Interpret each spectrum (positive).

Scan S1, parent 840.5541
strong (>30%): 89.0596 [C4H9O2+] 133.0861 840.5578 [precursor]
medium (5-30%): 131.0704 [C6H11O3+] 175.0971 [C8H15O4+] 177.1126 [C8H17O4+] 221.1389 [C10H21O5+] 244.1306 795.5018
weak (<5%): 147.1020 [C7H15O3+]
Annotation?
Ion formula probably C38H82NO18+. Confidence 0.57. It comes off at 327 s.

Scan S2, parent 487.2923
strong (>30%): 70.0652 [C4H8N+] 84.0808 [C5H10N+] 89.0597 101.0598 [C5H9O2+] 133.0860 153.1386 [C9H17N2+] 181.1337 [C10H17N2O+] 209.1286 [C11H17N2O2+]
medium (5-30%): 73.0285 [C3H5O2+] 87.0441 [C4H7O2+]
Identity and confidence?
Ion formula probably C26H39N4O5+. Confidence 0.72. It comes off at 327 s.

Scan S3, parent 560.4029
strong (>30%): 89.0603 [C4H9O2+] 133.0870
medium (5-30%): 86.0970 87.0446 [C4H7O2+] 101.0605 [C5H9O2+] 103.0761 [C5H11O2+] 147.1029 177.1139 191.1296 560.4075 [precursor]
Annotation?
C26H58NO11+; most likely C26H54O11 as [M+NH4]+. No structure assigned. Confidence 0.71. It comes off at 328 s.

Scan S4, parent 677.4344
strong (>30%): 89.0596 [C4H9O2+] 133.0859
medium (5-30%): 87.0439 [C4H7O2+] 101.0596 [C5H9O2+] 147.1016 [C7H15O3+] 177.1125 [C8H17O4+]
weak (<5%): 103.0753 [C5H11O2+] 129.0910 131.0703 [C6H11O3+] 175.0968
Which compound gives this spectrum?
Ion formula probably C31H65O15+. Class: Organooxygen compounds. Confidence 0.69. It comes off at 328 s.

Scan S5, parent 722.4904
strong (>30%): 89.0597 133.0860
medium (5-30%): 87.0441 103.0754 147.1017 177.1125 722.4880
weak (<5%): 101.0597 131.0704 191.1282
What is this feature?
Fragments with one fitting formula: 147.1017 C7H15O3+, 103.0754 C5H11O2+, 89.0597 C4H9O2+, 87.0441 C4H7O2+. Commonly read as 89.0597 (polyethylene glycol unit), though other structures fit. It comes off at 328 s.

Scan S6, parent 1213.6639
strong (>30%): 183.1493 [C10H19N2O+] 230.1140 [C9H16N3O4+] 337.2241 [C17H29N4O3+] 365.2191 594.3260 838.4468 984.5540 1213.6608 [precursor]
medium (5-30%): 155.0814 [C7H11N2O2+] 1001.5091
Which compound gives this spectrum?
Ion formula C61H89N12O14+; adduct and structure open. Confidence 0.97. It comes off at 329 s.

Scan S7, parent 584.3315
strong (>30%): 86.0962 [C5H12N+] 197.1287 [C10H17N2O2+]
medium (5-30%): 84.0442 [C4H6NO+] 102.0547 [C4H8NO2+] 215.1395 [C10H19N2O3+] 225.1239 [C11H17N2O3+] 231.1709 [C11H23N2O3+] 326.1723 354.1668 [C16H24N3O6+] 584.3350 [precursor]
Identity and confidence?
C27H46N5O9+; most likely C27H45N5O9 as [M+H]+. No structure assigned. Confidence 0.83. It comes off at 330 s.
Chance of each structure for C27H45N5O9 [M+H]+: CCC(C)C(NC(=O)C1CCC(=O)N1)C(=O)NC(CCC(=O)O)C(=O)NC(C(=O)NC(C(=O)O)C(C)C)C(C)CC (in silico) (0.15) | not listed (0.85)

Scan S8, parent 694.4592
strong (>30%): 89.0596 [C4H9O2+] 133.0860
medium (5-30%): 87.0439 [C4H7O2+] 101.0596 [C5H9O2+] 147.1017 [C7H15O3+] 177.1125 [C8H17O4+]
weak (<5%): 103.0752 131.0703 [C6H11O3+] 175.0969 191.1282
Best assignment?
C31H68NO15+; most likely C31H64O15 as [M+NH4]+. No structure assigned. Class: Organooxygen compounds. Confidence 0.85. It comes off at 331 s.

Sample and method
Sample origin: Escherichia coli
Instrument: Orbitrap ID-X
Sample metadata: extract: XAD resin; method: Orbitrap ID-X LC-MS/MS; medium: M20
Study: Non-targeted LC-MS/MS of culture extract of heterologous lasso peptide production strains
